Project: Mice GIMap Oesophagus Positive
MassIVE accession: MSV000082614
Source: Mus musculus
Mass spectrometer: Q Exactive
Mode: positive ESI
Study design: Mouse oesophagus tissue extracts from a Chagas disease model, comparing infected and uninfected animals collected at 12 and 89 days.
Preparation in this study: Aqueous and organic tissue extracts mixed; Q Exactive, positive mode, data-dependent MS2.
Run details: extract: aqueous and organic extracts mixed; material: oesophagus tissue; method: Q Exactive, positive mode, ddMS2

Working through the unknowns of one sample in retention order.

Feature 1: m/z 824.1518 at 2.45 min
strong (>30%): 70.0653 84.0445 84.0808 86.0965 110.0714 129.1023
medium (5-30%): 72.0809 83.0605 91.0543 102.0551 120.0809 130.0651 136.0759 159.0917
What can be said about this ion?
By mass alone: 159.0917 C10H11N2+, 136.0759 C8H10NO+, 130.0651 C9H8N+, 129.1023 C6H13N2O+, 120.0809 C8H10N+, 110.0714 C5H8N3+, 102.0551 C4H8NO2+, 91.0543 C7H7+, 86.0965 C5H12N+, 84.0808 C5H10N+, 84.0445 C4H6NO+, 83.0605 C4H7N2+, 72.0809 C4H10N+, 70.0653 C4H8N+. Possible markers: 136.0759 (tyrosine immonium), 120.0809 (phenylalanine immonium), 110.0714 (histidine immonium). Formula: undetermined. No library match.

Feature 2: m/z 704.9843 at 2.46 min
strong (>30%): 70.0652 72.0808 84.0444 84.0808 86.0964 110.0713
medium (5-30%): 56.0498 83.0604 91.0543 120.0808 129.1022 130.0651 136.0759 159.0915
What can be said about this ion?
By mass alone: 159.0915 C10H11N2+, 136.0759 C8H10NO+, 130.0651 C9H8N+, 129.1022 C6H13N2O+, 120.0808 C8H10N+, 110.0713 C5H8N3+, 91.0543 C7H7+, 86.0964 C5H12N+, 84.0808 C5H10N+, 84.0444 C4H6NO+, 83.0604 C4H7N2+, 72.0808 C4H10N+, 70.0652 C4H8N+, 56.0498 C3H6N+. Possible markers: 136.0759 (tyrosine immonium), 120.0808 (phenylalanine immonium), 110.0713 (histidine immonium). Formula: undetermined. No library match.

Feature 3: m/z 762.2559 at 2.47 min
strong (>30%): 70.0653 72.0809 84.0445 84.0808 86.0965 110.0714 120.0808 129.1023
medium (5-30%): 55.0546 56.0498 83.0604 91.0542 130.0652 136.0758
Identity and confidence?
By mass alone: 136.0758 C8H10NO+, 130.0652 C9H8N+, 129.1023 C6H13N2O+, 120.0808 C8H10N+, 110.0714 C5H8N3+, 91.0542 C7H7+, 86.0965 C5H12N+, 84.0808 C5H10N+, 84.0445 C4H6NO+, 83.0604 C4H7N2+, 72.0809 C4H10N+, 70.0653 C4H8N+, 56.0498 C3H6N+, 55.0546 C4H7+. Possible markers: 136.0758 (tyrosine immonium), 120.0808 (phenylalanine immonium), 110.0714 (histidine immonium). Formula: undetermined. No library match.

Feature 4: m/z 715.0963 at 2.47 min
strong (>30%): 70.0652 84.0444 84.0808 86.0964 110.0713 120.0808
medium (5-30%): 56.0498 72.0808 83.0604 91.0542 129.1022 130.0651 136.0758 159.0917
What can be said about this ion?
By mass alone: 159.0917 C10H11N2+, 136.0758 C8H10NO+, 130.0651 C9H8N+, 129.1022 C6H13N2O+, 120.0808 C8H10N+, 110.0713 C5H8N3+, 91.0542 C7H7+, 86.0964 C5H12N+, 84.0808 C5H10N+, 84.0444 C4H6NO+, 83.0604 C4H7N2+, 72.0808 C4H10N+, 70.0652 C4H8N+, 56.0498 C3H6N+. Possible markers: 136.0758 (tyrosine immonium), 120.0808 (phenylalanine immonium), 110.0713 (histidine immonium). Formula: undetermined. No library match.

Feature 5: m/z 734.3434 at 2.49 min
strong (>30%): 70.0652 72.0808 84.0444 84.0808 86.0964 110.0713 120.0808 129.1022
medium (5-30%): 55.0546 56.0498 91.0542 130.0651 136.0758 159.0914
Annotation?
By mass alone: 159.0914 C10H11N2+, 136.0758 C8H10NO+, 130.0651 C9H8N+, 129.1022 C6H13N2O+, 120.0808 C8H10N+, 110.0713 C5H8N3+, 91.0542 C7H7+, 86.0964 C5H12N+, 84.0808 C5H10N+, 84.0444 C4H6NO+, 72.0808 C4H10N+, 70.0652 C4H8N+, 56.0498 C3H6N+, 55.0546 C4H7+. Possible markers: 136.0758 (tyrosine immonium), 120.0808 (phenylalanine immonium), 110.0713 (histidine immonium). Tentative formulas, best first: C43H48N3O8+ (score 0.12, explains 100%). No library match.

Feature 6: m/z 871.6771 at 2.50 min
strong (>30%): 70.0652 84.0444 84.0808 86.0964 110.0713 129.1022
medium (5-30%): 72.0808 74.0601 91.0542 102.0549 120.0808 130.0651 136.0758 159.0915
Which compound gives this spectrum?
By mass alone: 159.0915 C10H11N2+, 136.0758 C8H10NO+, 130.0651 C9H8N+, 129.1022 C6H13N2O+, 120.0808 C8H10N+, 110.0713 C5H8N3+, 102.0549 C4H8NO2+, 91.0542 C7H7+, 86.0964 C5H12N+, 84.0808 C5H10N+, 84.0444 C4H6NO+, 74.0601 C3H8NO+, 72.0808 C4H10N+, 70.0652 C4H8N+. Possible markers: 159.0915 (tryptophan immonium), 136.0758 (tyrosine immonium), 120.0808 (phenylalanine immonium). Formula: undetermined. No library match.

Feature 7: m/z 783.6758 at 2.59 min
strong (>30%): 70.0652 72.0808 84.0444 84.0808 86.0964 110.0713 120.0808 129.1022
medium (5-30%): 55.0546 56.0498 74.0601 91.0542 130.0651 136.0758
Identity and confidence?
By mass alone: 136.0758 C8H10NO+, 130.0651 C9H8N+, 129.1022 C6H13N2O+, 120.0808 C8H10N+, 110.0713 C5H8N3+, 91.0542 C7H7+, 86.0964 C5H12N+, 84.0808 C5H10N+, 84.0444 C4H6NO+, 74.0601 C3H8NO+, 72.0808 C4H10N+, 70.0652 C4H8N+, 56.0498 C3H6N+, 55.0546 C4H7+. Possible markers: 136.0758 (tyrosine immonium), 120.0808 (phenylalanine immonium), 110.0713 (histidine immonium). Formula: undetermined. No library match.

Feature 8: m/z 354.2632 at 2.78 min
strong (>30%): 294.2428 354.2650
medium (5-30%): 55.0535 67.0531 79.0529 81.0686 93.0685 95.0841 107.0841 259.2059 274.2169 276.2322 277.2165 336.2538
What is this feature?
Ion formula probably C20H36NO4+. This ion alone may not settle the call.
Fragment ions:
354.2650 precursor
336.2538 C20H34NO3+ (loss of H2O)
294.2428 C18H32NO2+ (loss of C2H4O2)
277.2165 C18H29O2+ (loss of C2H7NO2)
276.2322 C18H30NO+ (loss of C2H6O3)
274.2169 C18H28NO+ (loss of C2H8O3)
259.2059 C18H27O+ (loss of C2H9NO3)
55.0535 C4H7+

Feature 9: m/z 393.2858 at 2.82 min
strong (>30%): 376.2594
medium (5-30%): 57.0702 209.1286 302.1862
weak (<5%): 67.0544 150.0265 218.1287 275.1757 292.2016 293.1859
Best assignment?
[M+NH4]+ of C21H33N3O3; best candidate, uncertain: CC(C)(C)C(=O)Nc1cc(NC(=O)C(C)(C)C)cc(NC(=O)C(C)(C)C)c1. Class: Benzene and substituted derivatives.
Candidates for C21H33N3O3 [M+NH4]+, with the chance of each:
CC(C)(C)C(=O)Nc1cc(NC(=O)C(C)(C)C)cc(NC(=O)C(C)(C)C)c1: 59%
not listed: 41%
Fragment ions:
376.2594 C21H34N3O3+ (loss of NH3)
293.1859 C16H25N2O3+
275.1757 C16H23N2O2+
209.1286 C11H17N2O2+
57.0702 C4H9+

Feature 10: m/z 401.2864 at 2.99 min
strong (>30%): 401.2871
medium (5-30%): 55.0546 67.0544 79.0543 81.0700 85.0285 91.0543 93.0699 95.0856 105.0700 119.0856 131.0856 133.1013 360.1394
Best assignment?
Ion formula probably C18H37N6O4+. The call may need more than this one scan.
Fragment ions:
401.2871 precursor
133.1013 C10H13+
131.0856 C10H11+
119.0856 C9H11+
105.0700 C8H9+
95.0856 C7H11+
93.0699 C7H9+
91.0543 C7H7+
85.0285 C4H5O2+
81.0700 C6H9+
79.0543 C6H7+
67.0544 C5H7+
55.0546 C4H7+

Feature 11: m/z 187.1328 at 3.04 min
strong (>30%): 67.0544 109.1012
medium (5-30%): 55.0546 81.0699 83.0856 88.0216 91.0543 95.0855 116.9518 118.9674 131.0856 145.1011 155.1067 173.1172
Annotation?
C10H19O3+; most likely C10H18O3 as [M+H]+. No structure assigned.
Candidates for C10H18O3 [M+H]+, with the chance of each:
Methyl 9-oxononanoate, COC(=O)CCCCCCCC=O: 6%
methyl 2-formyloctanoate, CCCCCCC(C=O)C(=O)OC: 4%
not listed: 90%
Fragment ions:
173.1172 C9H17O3+ (loss of CH2)
155.1067 C9H15O2+ (loss of CH4O)
109.1012 C8H13+ (loss of C2H6O3)
95.0855 C7H11+ (loss of C3H8O3)
91.0543 C7H7+ (loss of C3H12O3)
83.0856 C6H11+
81.0699 C6H9+
67.0544 C5H7+
55.0546 C4H7+

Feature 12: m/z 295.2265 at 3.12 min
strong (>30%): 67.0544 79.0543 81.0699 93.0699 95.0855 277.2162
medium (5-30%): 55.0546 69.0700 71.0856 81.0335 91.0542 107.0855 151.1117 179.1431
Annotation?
C18H31O3+; most likely C18H30O3 as [M+H]+. No structure assigned. Class: Fatty Acyls.
Fragment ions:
277.2162 C18H29O2+ (loss of H2O)
179.1431 C12H19O+
151.1117 C10H15O+
107.0855 C8H11+
95.0855 C7H11+
93.0699 C7H9+
91.0542 C7H7+
81.0699 C6H9+
81.0335 C5H5O+
79.0543 C6H7+
71.0856 C5H11+
69.0700 C5H9+
67.0544 C5H7+
55.0546 C4H7+

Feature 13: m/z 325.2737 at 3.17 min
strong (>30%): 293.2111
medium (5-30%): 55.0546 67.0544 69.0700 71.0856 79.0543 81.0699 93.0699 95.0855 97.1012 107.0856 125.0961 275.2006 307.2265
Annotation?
Ion formula C20H37O3+; adduct and structure open. Much of the strong signal is not assigned to this ion.

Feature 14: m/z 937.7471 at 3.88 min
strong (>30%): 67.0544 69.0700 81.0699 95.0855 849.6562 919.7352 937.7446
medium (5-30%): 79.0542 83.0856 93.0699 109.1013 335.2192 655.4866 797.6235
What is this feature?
Ion formula probably C57H102NaO8+.
Fragment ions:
937.7446 precursor
919.7352 C57H100NaO7+ (loss of H2O)
849.6562 C52H90NaO7+ (loss of C5H12O)
335.2192 C18H32NaO4+
109.1013 C8H13+
95.0855 C7H11+
93.0699 C7H9+
83.0856 C6H11+
81.0699 C6H9+
79.0542 C6H7+
69.0700 C5H9+
67.0544 C5H7+

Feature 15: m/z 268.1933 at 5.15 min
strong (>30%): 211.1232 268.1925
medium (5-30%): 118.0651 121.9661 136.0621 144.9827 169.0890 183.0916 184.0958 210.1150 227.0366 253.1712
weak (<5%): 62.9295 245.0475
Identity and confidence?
Formula: undetermined. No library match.

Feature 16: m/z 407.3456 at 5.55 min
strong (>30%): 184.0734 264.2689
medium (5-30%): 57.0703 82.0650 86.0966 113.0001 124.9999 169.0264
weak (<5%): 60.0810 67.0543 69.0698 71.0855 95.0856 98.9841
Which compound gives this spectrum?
By mass alone: 86.0966 C5H12N+, 82.0650 C5H8N+, 57.0703 C4H9+. Formula: undetermined. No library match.

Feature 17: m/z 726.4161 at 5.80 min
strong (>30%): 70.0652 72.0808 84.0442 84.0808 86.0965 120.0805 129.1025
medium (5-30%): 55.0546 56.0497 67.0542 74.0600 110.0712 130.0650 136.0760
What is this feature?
By mass alone: 136.0760 C8H10NO+, 130.0650 C9H8N+, 129.1025 C6H13N2O+, 120.0805 C8H10N+, 110.0712 C5H8N3+, 86.0965 C5H12N+, 84.0808 C5H10N+, 84.0442 C4H6NO+, 74.0600 C3H8NO+, 72.0808 C4H10N+, 70.0652 C4H8N+, 67.0542 C5H7+, 56.0497 C3H6N+, 55.0546 C4H7+. Possible markers: 120.0805 (phenylalanine immonium), 110.0712 (histidine immonium), 84.0808 (lysine or pipecolate immonium). Formula: undetermined. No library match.

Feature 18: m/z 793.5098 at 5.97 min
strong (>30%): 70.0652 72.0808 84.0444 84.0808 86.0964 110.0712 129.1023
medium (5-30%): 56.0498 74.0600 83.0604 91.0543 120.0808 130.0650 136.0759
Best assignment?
By mass alone: 136.0759 C8H10NO+, 130.0650 C9H8N+, 129.1023 C6H13N2O+, 120.0808 C8H10N+, 110.0712 C5H8N3+, 91.0543 C7H7+, 86.0964 C5H12N+, 84.0808 C5H10N+, 84.0444 C4H6NO+, 83.0604 C4H7N2+, 74.0600 C3H8NO+, 72.0808 C4H10N+, 70.0652 C4H8N+, 56.0498 C3H6N+. Possible markers: 120.0808 (phenylalanine immonium), 110.0712 (histidine immonium), 86.0964 (leucine or isoleucine immonium). Formula: undetermined. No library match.

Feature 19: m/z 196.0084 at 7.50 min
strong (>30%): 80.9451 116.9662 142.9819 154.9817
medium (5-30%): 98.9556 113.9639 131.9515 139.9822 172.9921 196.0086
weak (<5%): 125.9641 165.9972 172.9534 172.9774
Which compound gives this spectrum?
Reads as inorganic or metal-containing ion.
